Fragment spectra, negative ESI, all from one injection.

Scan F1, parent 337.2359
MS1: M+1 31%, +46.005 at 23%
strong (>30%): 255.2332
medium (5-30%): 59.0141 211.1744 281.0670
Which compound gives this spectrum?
Ion formula probably C18H34NaO4-. This ion alone may not settle the call. Confidence 0.56. Observed at 20.1 min. CE 30.
Peak assignments: 255.2332 C16H31O2-; 59.0141 C2H3O2-

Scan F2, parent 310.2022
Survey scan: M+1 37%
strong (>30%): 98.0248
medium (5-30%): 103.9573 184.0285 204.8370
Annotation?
C17H28NO4-; most likely C17H29NO4 as [M-H]-. No structure assigned. This scan alone may not settle the call. Confidence 0.89. Observed at 20.1 min. CE 30.
Peak assignments: 98.0248 C4H4NO2-

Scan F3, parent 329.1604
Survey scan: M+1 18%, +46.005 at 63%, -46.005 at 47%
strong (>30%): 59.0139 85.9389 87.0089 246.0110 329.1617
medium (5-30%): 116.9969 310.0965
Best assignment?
Ion formula C16H25O7-; adduct and structure open. This scan alone may not settle the call. Confidence 0.91. Observed at 20.1 min. CE 30.
Peak assignments: 329.1617 precursor; 87.0089 C3H3O3-; 59.0139 C2H3O2-

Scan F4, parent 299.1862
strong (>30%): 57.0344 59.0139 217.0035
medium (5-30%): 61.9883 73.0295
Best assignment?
Ion formula probably C16H27O5-. Confidence 0.87. The spectrum may be mixed. Observed at 20.1 min. CE 30.
Peak assignments: 73.0295 C3H5O2-; 59.0139 C2H3O2-; 57.0344 C3H5O-

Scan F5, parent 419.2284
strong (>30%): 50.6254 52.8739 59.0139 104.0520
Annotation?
Ion formula C20H35O9-; adduct and structure open. This scan alone may not settle the call. Much of the strong signal is not assigned to this ion. The spectrum may be mixed. Observed at 20.1 min. CE 30.

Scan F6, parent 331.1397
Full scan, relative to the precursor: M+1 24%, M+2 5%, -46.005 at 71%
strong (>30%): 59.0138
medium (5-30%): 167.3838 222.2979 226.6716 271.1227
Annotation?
Ion formula C15H23O8-; adduct and structure open. Confidence 0.98. Observed at 20.1 min. CE 30.
Peak assignments: 59.0138 C2H3O2-

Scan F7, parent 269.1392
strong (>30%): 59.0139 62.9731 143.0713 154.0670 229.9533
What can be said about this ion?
Ion formula probably C14H21O5-. This scan alone may not settle the call. The spectrum may be mixed. Observed at 20.1 min. CE 30.

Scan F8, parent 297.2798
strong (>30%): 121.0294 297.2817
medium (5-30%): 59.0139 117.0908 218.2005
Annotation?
Ion formula probably C19H37O2-. The spectrum may be mixed. Observed at 20.1 min. CE 30.

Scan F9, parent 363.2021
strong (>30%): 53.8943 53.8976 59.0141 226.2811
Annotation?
Ion formula C17H31O8-; adduct and structure open. This scan alone may not settle the call. Much of the strong signal is not assigned to this ion. The spectrum may be mixed. Observed at 20.1 min. CE 30.

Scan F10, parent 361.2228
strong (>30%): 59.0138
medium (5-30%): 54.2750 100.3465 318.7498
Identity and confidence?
Ion formula C18H33O7-; adduct and structure open. This scan alone may not settle the call. Confidence 0.96. The spectrum may be mixed. Observed at 20.1 min. CE 30.
Peak assignments: 59.0138 C2H3O2-

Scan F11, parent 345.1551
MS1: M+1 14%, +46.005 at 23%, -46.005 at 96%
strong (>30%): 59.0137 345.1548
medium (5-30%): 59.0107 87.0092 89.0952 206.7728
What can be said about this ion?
Ion formula probably C16H25O8-. Confidence 0.54. Observed at 20.1 min. CE 30.
Peak assignments: 345.1548 precursor; 87.0092 C3H3O3-; 59.0137 C2H3O2-

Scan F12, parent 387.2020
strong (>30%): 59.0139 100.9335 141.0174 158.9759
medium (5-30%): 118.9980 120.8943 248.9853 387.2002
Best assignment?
Ion formula probably C19H31O8-. This scan alone may not settle the call. Much of the strong signal is not assigned to this ion. The spectrum may be mixed. Observed at 20.1 min. CE 30.

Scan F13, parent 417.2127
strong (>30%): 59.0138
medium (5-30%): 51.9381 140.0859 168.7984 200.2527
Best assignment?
Ion formula C20H33O9-; adduct and structure open. This scan alone may not settle the call. Confidence 0.95. The spectrum may be mixed. Observed at 20.1 min. CE 30.
Peak assignments: 59.0138 C2H3O2-

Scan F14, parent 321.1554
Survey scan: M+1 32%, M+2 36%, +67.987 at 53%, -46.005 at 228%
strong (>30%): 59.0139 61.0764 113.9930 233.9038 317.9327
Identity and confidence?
Ion formula probably C14H25O8-. This scan alone may not settle the call. Much of the strong signal is not assigned to this ion. Observed at 20.1 min. CE 30.

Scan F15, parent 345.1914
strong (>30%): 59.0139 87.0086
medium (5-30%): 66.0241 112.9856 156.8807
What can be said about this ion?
Ion formula probably C17H29O7-. Confidence 0.86. The spectrum may be mixed. Observed at 20.1 min. CE 30.
Peak assignments: 87.0086 C3H3O3-; 59.0139 C2H3O2-

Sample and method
Mass spectrometer: Thermo Orbitrap ID-X Tribrid
Study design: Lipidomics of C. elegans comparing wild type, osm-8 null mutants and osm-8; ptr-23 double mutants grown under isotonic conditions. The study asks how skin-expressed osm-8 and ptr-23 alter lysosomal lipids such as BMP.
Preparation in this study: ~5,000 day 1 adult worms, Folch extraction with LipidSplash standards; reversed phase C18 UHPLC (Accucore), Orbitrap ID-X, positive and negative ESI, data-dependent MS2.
Method: negative mode lipidomics, C18
Run type: pooled QC
This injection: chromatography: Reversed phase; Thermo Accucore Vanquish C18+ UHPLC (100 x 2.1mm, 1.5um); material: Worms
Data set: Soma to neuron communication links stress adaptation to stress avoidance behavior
